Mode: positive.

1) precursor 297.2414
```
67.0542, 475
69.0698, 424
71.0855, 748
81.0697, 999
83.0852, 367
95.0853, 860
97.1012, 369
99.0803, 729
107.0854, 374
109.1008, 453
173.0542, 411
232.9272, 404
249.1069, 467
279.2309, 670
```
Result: Precursor loses H2O to 279.2309. Low-mass fragments fit 109.1008 C8H13+, 107.0854 C8H11+, 99.0803 C6H11O+, 97.1012 C7H13+, 95.0853 C7H11+, 83.0852 C6H11+, 81.0697 C6H9+, 71.0855 C5H11+, 69.0698 C5H9+, 67.0542 C5H7+. RT 1.1 min.

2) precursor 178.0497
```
58.0653, 148
69.0334, 35 <C4H5O+>
91.0540, 88 <C7H7+>
105.0696, 52
119.0489, 356 <C8H7O+>
133.0645, 52
135.0437, 33 <C8H7O2+>
136.0390, 121 <C7H6NO2+>
136.0754, 142
150.0910, 93
160.0388, 77 <C9H6NO2+>
160.0749, 48
161.0593, 81
178.0494, 999 <precursor>
```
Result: Ion C9H8NO3+, likely [M+H]+ of C9H7NO3; structure open. This scan alone may not settle the call. Estimated probability 0.77. RT 1.1 min.

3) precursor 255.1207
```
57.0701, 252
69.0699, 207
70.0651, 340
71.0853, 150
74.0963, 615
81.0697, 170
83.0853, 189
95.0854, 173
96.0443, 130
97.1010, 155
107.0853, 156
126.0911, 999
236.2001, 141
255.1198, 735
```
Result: Low-mass fragments fit 126.0911 C7H12NO+, 107.0853 C8H11+, 97.1010 C7H13+, 96.0443 C5H6NO+, 95.0854 C7H11+, 83.0853 C6H11+, 81.0697 C6H9+, 74.0963 C4H12N+, 71.0853 C5H11+, 70.0651 C4H8N+, 69.0699 C5H9+, 57.0701 C4H9+. RT 1.1 min.

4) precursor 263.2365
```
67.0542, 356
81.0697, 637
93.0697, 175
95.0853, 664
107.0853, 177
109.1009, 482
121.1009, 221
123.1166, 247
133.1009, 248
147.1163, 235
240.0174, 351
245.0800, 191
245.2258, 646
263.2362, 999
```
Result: Precursor loses H2O to 245.2258. Low-mass fragments fit 147.1163 C11H15+, 133.1009 C10H13+, 123.1166 C9H15+, 121.1009 C9H13+, 109.1009 C8H13+, 107.0853 C8H11+, 95.0853 C7H11+, 93.0697 C7H9+, 81.0697 C6H9+, 67.0542 C5H7+. RT 1.1 min.

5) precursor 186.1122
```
57.0701, 999 <C4H9+>
67.0542, 102 <C5H7+>
70.0650, 273 <C4H8N+>
81.0697, 356 <C6H9+>
85.0282, 479 <C4H5O2+>
85.0646, 103 <C5H9O+>
93.0697, 108 <C7H9+>
102.0548, 814 <C4H8NO2+>
102.0911, 929 <C5H12NO+>
116.0703, 84 <C5H10NO2+>
121.1009, 298
123.1165, 108
140.0702, 172 <C7H10NO2+>
167.1062, 159
```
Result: Ion C9H16NO3+, likely [M+H]+ of C9H15NO3; structure open. Estimated probability 0.83. RT 1.1 min.
Candidates for C9H15NO3 [M+H]+, with the chance of each: CC(=O)CC(=O)NC(=O)CC(C)C (in silico) 0.07 | 2-methyl-N-(3-oxobutanoyl)butanamide, CCC(C)C(=O)NC(=O)CC(C)=O 0.06 | N-(3-oxobutanoyl)pentanamide, CCCCC(=O)NC(=O)CC(C)=O 0.04 | not listed 0.83

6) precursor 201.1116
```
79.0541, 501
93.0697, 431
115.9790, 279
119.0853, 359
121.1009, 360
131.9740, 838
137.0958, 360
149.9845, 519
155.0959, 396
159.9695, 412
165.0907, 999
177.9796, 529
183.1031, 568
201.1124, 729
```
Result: Ion formula C10H17O4+; adduct and structure open. This scan alone may not settle the call. RT 1.1 min.

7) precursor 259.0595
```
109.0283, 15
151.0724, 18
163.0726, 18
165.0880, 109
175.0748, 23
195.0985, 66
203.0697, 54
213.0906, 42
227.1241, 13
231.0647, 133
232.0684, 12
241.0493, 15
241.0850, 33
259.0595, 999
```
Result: Ion formula probably C14H11O5+. RT 1.1 min.

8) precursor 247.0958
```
81.0699, 156 <C6H9+>
85.0281, 115 <C4H5O2+>
95.0854, 198 <C7H11+>
121.1005, 109
123.0438, 309 <C7H7O2+>
135.1164, 115
151.0388, 354 <C8H7O3+>
166.0905, 116
191.0700, 176 <C11H11O3+>
197.0441, 999
219.0643, 142 <C12H11O4+>
224.9272, 147
229.0847, 144 <C14H13O3+>
247.0944, 277 <precursor>
```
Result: Ion formula C14H15O4+; adduct and structure open. Estimated probability 0.99. RT 1.2 min.

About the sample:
Species: Alternaria
Instrument: Q Exactive
Preparation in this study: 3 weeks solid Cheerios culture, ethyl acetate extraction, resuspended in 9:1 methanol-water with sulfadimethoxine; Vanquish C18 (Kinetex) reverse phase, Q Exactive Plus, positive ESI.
Time: 3 weeks
Material: fungal culture extract
Extract: ethyl acetate
Method: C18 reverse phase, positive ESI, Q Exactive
Project: Chemical and Genetic Fungal Diversity
Accession: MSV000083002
